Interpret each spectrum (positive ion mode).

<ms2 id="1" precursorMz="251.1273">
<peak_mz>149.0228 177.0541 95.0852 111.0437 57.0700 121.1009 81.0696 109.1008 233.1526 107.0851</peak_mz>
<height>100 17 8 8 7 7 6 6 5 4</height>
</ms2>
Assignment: Likely formula C14H18O4 ([M+H]+, ion C14H19O4+). Likely class: Benzene and substituted derivatives. Eluted at 598 s.
Annotated peaks: m/z 57.0700 C4H9+; m/z 81.0696 C6H9+; m/z 95.0852 C7H11+; m/z 107.0851 C8H11+; m/z 109.1008 C8H13+; m/z 111.0437 C6H7O2+; m/z 121.1009 C9H13+; m/z 149.0228 C8H5O3+; m/z 177.0541 C10H9O3+ loss of C4H10O
Ranked candidates for C14H18O4 [M+H]+: 2-O-butyl 1-O-ethyl benzene-1,2-dicarboxylate, CCCCOC(=O)c1ccccc1C(=O)OCC: 30%; 1-O-ethyl 2-O-(2-methylpropyl) benzene-1,2-dicarboxylate, CCOC(=O)c1ccccc1C(=O)OCC(C)C: 4%; other: 66%

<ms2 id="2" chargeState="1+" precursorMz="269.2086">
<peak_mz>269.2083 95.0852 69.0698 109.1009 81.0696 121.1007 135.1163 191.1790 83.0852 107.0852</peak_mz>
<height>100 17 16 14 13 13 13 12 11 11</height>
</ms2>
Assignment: Tentative composition C14H30NaO3+. This ion alone may not settle the call. Eluted at 618 s.
Annotated peaks: m/z 69.0698 C5H9+; m/z 81.0696 C6H9+; m/z 83.0852 C6H11+; m/z 95.0852 C7H11+; m/z 107.0852 C8H11+; m/z 109.1009 C8H13+; m/z 121.1007 C9H13+; m/z 135.1163 C10H15+; m/z 191.1790 C14H23+ loss of H7NaO3; m/z 269.2083 C14H30NaO3+ precursor

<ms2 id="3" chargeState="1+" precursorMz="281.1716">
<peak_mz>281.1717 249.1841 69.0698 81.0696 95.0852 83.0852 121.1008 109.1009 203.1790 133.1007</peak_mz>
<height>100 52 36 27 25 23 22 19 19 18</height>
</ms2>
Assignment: Likely formula C14H26O4 ([M+Na]+, ion C14H26NaO4+). Eluted at 629 s.
Annotated peaks: m/z 69.0698 C5H9+; m/z 81.0696 C6H9+; m/z 83.0852 C6H11+; m/z 95.0852 C7H11+; m/z 109.1009 C8H13+; m/z 121.1008 C9H13+; m/z 133.1007 C10H13+; m/z 281.1717 C14H26NaO4+ precursor

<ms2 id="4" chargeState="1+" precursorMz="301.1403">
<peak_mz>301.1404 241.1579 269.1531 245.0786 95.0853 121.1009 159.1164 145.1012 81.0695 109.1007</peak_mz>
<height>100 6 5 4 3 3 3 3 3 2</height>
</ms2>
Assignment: Likely formula C16H22O4 ([M+Na]+, ion C16H22NaO4+). Eluted at 635 s.
Annotated peaks: m/z 81.0695 C6H9+; m/z 95.0853 C7H11+; m/z 109.1007 C8H13+; m/z 121.1009 C9H13+; m/z 145.1012 C11H13+; m/z 159.1164 C12H15+; m/z 245.0786 C12H14NaO4+ loss of C4H8; m/z 301.1404 C16H22NaO4+ precursor

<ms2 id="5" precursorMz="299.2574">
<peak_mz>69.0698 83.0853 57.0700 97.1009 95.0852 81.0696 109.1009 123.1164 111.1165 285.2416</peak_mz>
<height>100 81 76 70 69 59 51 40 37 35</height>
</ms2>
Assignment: Likely formula C18H34O3 ([M+H]+, ion C18H35O3+). Likely class: Fatty Acyls. Eluted at 681 s.
Annotated peaks: m/z 57.0700 C4H9+; m/z 69.0698 C5H9+; m/z 81.0696 C6H9+; m/z 83.0853 C6H11+; m/z 95.0852 C7H11+; m/z 97.1009 C7H13+; m/z 109.1009 C8H13+; m/z 111.1165 C8H15+; m/z 123.1164 C9H15+; m/z 285.2416 C17H33O3+ loss of CH2

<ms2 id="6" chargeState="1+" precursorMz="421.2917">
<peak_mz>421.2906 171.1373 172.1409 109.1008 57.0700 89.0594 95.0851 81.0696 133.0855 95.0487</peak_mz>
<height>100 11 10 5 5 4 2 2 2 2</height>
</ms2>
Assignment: Tentative composition C23H42NaO5+. Eluted at 687 s.
Annotated peaks: m/z 57.0700 C4H9+; m/z 81.0696 C6H9+; m/z 95.0487 C6H7O+; m/z 95.0851 C7H11+; m/z 109.1008 C8H13+; m/z 171.1373 C10H19O2+; m/z 421.2906 C23H42NaO5+ precursor

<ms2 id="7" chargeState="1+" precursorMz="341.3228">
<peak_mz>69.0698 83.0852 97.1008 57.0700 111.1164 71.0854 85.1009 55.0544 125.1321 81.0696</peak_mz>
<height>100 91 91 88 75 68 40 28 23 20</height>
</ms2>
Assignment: Tentative composition C22H45S+. Eluted at 694 s.
Annotated peaks: m/z 55.0544 C4H7+; m/z 57.0700 C4H9+; m/z 69.0698 C5H9+; m/z 71.0854 C5H11+; m/z 81.0696 C6H9+; m/z 83.0852 C6H11+; m/z 85.1009 C6H13+; m/z 97.1008 C7H13+; m/z 111.1164 C8H15+; m/z 125.1321 C9H17+
Ranked candidates: 1-ethylsulfanyl-3,7,11,15-tetramethylhexadec-2-ene, CCSCC=C(C)CCCC(C)CCCC(C)CCCC(C)C as [M+H]+: 11%; CC(=CC[S+](C)C)CCCC(C)CCCC(C)CCCC(C)C as [M]+: 7%; other: 82%

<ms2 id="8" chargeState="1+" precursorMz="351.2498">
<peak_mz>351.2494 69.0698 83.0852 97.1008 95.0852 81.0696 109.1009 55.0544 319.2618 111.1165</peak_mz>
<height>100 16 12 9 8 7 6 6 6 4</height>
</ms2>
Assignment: Tentatively the lipid MG 16:1 (C19H36O4, [M+Na]+). Eluted at 709 s.
Annotated peaks: m/z 55.0544 C4H7+; m/z 69.0698 C5H9+; m/z 81.0696 C6H9+; m/z 83.0852 C6H11+; m/z 95.0852 C7H11+; m/z 97.1008 C7H13+; m/z 109.1009 C8H13+; m/z 111.1165 C8H15+; m/z 351.2494 C19H36NaO4+ precursor

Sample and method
Source given for the study: environmental samples
Material: algae extract 5% in marine DOM
Method: laboratory 16
Extract: PPL solid-phase extraction
Dataset: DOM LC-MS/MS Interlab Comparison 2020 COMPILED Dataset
